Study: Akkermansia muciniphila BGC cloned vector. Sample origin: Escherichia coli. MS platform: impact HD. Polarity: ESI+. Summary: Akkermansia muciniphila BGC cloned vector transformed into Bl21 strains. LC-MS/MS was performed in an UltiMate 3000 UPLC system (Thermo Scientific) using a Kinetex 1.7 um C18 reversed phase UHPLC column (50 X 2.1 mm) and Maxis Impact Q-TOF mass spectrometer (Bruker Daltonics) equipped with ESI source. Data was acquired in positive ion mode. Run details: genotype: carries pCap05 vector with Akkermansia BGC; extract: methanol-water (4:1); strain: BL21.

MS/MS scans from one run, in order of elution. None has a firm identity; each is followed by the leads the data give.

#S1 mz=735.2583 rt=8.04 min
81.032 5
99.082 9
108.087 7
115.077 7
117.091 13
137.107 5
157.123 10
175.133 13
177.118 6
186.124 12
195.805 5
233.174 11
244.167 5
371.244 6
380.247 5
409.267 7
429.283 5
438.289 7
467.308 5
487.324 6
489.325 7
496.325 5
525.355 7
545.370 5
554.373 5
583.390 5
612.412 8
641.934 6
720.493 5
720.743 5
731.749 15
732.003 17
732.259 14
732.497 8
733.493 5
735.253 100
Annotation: Low-mass fragments fit 157.123 C9H17O2+, 137.107 C8H13N2+.

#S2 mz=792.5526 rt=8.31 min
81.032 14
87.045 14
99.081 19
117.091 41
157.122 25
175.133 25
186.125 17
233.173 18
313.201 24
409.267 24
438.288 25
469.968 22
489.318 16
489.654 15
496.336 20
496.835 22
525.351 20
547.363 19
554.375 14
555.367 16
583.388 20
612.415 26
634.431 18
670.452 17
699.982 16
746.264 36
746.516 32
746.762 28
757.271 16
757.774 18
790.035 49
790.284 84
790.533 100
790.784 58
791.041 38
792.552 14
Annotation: Low-mass fragments fit 117.091 C6H13O2+, 99.081 C6H11O+, 87.045 C4H7O2+.

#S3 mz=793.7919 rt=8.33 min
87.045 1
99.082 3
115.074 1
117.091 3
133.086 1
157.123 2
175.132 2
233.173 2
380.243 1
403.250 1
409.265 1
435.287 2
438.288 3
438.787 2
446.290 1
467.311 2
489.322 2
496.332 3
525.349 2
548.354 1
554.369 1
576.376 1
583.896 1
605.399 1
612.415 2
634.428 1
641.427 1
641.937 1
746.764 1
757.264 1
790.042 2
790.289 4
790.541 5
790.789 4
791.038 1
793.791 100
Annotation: Low-mass fragments fit 157.123 C9H17O2+, 133.086 C6H13O3+, 117.091 C6H13O2+, 87.045 C4H7O2+. Possible markers: 133.086 (polyethylene glycol unit).

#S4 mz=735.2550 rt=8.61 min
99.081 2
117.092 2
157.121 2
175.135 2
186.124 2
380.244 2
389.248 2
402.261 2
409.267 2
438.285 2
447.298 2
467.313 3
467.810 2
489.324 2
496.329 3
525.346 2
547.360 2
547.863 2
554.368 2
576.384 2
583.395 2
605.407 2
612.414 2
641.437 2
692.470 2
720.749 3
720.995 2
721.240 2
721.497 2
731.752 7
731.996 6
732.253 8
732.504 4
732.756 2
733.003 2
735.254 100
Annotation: Low-mass fragments fit 117.092 C6H13O2+, 99.081 C6H11O+.

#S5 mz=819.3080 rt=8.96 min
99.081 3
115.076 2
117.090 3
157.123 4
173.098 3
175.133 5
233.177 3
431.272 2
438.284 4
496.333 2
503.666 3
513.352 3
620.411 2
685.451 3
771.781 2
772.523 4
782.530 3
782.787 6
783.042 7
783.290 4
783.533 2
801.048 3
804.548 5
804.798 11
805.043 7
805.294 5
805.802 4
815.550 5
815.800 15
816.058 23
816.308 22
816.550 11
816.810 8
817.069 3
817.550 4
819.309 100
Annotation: Low-mass fragments fit 115.076 C6H11O2+, 99.081 C6H11O+.

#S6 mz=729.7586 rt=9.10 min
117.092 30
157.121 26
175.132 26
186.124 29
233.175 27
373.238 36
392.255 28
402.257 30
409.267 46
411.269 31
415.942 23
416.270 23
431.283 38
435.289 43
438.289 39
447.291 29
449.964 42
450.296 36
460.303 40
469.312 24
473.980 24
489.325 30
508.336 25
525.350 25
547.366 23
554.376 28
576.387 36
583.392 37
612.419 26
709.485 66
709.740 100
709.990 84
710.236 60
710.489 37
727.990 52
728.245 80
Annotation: Low-mass fragments fit 117.092 C6H13O2+.
